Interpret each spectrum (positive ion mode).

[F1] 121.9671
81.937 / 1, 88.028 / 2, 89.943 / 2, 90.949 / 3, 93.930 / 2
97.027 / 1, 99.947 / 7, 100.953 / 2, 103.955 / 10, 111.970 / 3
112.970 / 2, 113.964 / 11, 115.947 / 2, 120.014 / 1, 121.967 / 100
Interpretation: Reads as inorganic or metal-containing ion. Retention 9.7 min.

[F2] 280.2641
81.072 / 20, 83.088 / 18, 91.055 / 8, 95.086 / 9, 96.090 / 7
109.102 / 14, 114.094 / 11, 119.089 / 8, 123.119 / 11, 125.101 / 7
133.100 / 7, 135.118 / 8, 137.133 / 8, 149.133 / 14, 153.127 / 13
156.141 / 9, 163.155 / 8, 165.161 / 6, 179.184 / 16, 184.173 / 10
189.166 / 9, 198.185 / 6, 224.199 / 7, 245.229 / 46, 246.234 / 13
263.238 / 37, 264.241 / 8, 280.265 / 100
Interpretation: Best ion formula, uncertain: C18H34NO+. Retention 9.7 min.

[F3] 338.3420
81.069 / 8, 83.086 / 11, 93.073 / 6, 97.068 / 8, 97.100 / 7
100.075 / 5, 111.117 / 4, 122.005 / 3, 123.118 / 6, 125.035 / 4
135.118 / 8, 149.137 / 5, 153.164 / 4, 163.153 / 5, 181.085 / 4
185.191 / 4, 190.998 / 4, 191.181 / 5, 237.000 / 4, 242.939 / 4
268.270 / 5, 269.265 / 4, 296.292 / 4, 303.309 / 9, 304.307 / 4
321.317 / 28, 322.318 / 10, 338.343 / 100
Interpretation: Tentatively the lipid FA 22:1 amide (C22H43NO, [M+H]+). Retention 9.7 min.

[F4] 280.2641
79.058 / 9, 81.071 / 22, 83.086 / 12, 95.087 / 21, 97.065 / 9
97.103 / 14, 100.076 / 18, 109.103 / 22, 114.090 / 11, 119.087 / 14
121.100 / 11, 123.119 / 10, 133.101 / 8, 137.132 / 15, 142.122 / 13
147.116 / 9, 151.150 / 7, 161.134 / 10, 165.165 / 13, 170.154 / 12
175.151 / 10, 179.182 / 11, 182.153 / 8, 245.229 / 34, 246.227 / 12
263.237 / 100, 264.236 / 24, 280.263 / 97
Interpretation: Tentatively the lipid FA 18:2 amide (C18H33NO, [M+H]+). Retention 9.8 min.

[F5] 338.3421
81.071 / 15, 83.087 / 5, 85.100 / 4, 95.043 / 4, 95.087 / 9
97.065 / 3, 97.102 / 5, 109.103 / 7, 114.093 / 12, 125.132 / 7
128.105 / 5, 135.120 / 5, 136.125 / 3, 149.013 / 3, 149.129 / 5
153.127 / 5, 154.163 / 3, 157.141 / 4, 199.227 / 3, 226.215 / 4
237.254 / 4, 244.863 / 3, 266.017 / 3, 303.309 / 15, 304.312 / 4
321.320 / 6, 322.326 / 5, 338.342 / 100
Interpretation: The ion is C22H44NO+. Retention 9.8 min.

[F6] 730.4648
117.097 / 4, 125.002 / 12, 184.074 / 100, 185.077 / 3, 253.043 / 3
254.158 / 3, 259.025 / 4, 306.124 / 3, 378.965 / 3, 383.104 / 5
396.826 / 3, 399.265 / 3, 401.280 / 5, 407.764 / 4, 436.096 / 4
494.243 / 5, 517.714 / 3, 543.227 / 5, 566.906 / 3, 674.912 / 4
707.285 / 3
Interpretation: Tentatively the lipid PS 32:3 (C38H68NO10P, [M+H]+). Retention 9.9 min.
Peak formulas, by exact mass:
m/z 401.280 C22H42O4P+
m/z 383.104 C21H20O5P+
m/z 184.074 C5H15NO4P+

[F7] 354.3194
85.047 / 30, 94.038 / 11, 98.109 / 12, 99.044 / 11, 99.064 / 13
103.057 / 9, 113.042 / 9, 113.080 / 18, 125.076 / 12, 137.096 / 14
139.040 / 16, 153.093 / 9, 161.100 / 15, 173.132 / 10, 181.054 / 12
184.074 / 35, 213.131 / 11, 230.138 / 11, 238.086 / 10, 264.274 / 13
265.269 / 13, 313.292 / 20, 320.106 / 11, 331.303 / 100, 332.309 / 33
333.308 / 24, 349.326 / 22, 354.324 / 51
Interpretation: No confident match or formula. Retention 9.9 min.

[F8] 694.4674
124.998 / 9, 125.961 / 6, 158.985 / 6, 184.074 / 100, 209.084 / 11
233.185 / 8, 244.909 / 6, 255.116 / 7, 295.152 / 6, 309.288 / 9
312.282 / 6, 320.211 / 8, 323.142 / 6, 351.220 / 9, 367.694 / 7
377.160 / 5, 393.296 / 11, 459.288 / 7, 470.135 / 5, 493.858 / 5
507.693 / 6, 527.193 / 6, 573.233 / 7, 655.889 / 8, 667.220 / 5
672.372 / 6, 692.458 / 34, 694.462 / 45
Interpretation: Likely the lipid PC 27:1;O2 (C35H68NO10P, [M+H]+). This scan alone may not settle the call. Retention 10.0 min.
Peak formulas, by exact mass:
m/z 694.462 precursor
m/z 459.288 C24H44O6P+
m/z 377.160 C20H25O7+
m/z 255.116 C20H15+
m/z 209.084 C14H11NO+•
m/z 184.074 C5H15NO4P+
m/z 158.985 C5H4O4P+

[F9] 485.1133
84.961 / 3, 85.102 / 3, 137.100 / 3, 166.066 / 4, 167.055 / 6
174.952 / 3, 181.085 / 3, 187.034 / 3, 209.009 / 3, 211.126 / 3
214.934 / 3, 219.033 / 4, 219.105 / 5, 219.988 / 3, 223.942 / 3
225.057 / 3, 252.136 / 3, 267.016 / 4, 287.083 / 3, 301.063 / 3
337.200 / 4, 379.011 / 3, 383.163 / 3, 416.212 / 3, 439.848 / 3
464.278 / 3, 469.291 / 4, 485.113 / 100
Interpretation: Best ion formula, uncertain: C23H21F3N2NaO3S+. This ion alone may not settle the call. Retention 10.0 min.

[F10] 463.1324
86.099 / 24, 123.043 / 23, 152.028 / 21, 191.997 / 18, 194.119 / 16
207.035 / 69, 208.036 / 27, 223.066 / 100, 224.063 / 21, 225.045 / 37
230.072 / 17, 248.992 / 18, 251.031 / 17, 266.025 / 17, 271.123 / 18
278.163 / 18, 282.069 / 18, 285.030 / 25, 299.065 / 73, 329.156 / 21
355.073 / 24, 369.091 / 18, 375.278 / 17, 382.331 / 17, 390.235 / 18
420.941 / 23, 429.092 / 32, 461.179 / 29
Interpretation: Best ion formula, uncertain: C23H22F3N2O3S+. This scan alone may not settle the call. Retention 10.1 min.
Peak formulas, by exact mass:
m/z 369.091 C22H16F3S+ (loss of CH6N2O3)
m/z 355.073 C16H14F3N2O2S+
m/z 329.156 C20H22FO3+
m/z 223.066 C14H8FN2+

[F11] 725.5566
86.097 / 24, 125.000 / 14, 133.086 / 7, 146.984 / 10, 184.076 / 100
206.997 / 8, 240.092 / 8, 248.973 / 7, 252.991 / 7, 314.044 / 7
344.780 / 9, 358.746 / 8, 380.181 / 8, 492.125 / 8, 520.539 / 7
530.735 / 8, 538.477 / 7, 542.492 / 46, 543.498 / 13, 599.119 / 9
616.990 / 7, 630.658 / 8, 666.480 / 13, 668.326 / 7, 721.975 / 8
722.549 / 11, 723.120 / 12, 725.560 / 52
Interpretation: Best ion formula, uncertain: C41H78N2O6P+. Retention 10.1 min.
Peak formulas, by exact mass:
m/z 725.560 precursor
m/z 542.492 C36H64NO2+
m/z 184.076 C12H10NO+
m/z 146.984 C4H4O4P+
m/z 125.000 C2H6O4P+
m/z 86.097 C5H12N+

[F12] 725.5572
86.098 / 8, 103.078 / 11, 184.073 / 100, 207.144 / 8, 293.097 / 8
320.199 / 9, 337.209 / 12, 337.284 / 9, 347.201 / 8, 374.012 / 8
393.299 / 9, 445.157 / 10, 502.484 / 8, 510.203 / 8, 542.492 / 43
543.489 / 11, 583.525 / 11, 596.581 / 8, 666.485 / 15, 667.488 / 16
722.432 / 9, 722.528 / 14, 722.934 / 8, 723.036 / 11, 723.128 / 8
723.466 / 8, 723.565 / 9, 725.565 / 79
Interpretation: Candidate ion formulas, none certain: C39H79N2NaO6P+ (66% of fragment height). Losses from the precursor: C3H9N to 666.485. Retention 10.1 min.

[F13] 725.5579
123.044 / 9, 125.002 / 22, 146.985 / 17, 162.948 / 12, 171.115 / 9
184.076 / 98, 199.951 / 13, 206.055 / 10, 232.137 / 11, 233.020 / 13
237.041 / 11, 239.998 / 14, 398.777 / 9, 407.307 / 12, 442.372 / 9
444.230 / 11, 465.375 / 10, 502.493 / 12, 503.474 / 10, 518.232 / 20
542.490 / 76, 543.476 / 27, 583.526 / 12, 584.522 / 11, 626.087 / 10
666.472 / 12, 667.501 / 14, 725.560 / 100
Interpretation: Likely formula C41H77N2O6P ([M+H]+, ion C41H78N2O6P+). Class: Sphingolipids. Retention 10.1 min.
Peak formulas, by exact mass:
m/z 725.560 precursor
m/z 237.041 C10H10N2O3P+
m/z 184.076 C12H10NO+
m/z 146.985 C4H4O4P+
m/z 123.044 C7H7O2+

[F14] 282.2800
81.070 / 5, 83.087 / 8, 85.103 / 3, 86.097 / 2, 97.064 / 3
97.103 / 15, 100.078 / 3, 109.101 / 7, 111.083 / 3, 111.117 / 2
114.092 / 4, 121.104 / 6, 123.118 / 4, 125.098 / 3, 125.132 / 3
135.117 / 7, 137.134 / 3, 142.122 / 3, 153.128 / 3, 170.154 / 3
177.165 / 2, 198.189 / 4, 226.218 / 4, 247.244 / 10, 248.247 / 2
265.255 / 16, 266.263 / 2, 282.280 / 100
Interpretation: The ion is C18H36NO+. Retention 10.2 min.

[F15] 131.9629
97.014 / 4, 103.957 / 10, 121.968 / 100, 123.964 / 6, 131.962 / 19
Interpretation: Reads as inorganic or metal-containing ion. Retention 10.2 min.

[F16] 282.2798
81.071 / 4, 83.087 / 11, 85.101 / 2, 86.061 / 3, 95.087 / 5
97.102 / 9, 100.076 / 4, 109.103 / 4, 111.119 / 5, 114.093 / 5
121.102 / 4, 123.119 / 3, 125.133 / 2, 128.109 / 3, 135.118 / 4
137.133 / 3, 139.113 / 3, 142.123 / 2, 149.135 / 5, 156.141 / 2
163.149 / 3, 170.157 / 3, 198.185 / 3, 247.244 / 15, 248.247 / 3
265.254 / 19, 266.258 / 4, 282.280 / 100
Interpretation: The ion is C18H36NO+. Retention 10.2 min.

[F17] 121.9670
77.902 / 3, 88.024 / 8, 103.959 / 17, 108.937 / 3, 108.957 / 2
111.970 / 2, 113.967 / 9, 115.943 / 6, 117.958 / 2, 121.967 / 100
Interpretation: Reads as inorganic or metal-containing ion. Retention 10.2 min.

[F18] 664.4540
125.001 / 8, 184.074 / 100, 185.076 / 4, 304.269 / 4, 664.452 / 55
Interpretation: Likely formula C34H66NO9P ([M+H]+, ion C34H67NO9P+). Class: Glycerophospholipids. Retention 10.2 min.
Peak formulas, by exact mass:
m/z 664.452 precursor
m/z 184.074 C5H15NO4P+

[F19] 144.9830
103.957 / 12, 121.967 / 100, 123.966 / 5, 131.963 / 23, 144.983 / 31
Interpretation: Best ion formula, uncertain: C5H2N2NaS+. The call may need more than this one scan. Much of the strong signal is not assigned to this ion. Retention 10.3 min.

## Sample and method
Sample origin: Mus musculus
MS platform: maXis 4G
Preparation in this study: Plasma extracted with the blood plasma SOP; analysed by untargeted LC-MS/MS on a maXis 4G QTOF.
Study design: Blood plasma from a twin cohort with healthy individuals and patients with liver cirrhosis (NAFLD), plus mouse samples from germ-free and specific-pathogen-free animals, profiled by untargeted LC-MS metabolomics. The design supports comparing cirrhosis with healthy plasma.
Group: germ-free mouse
Study: Nobel twin study blood plasma
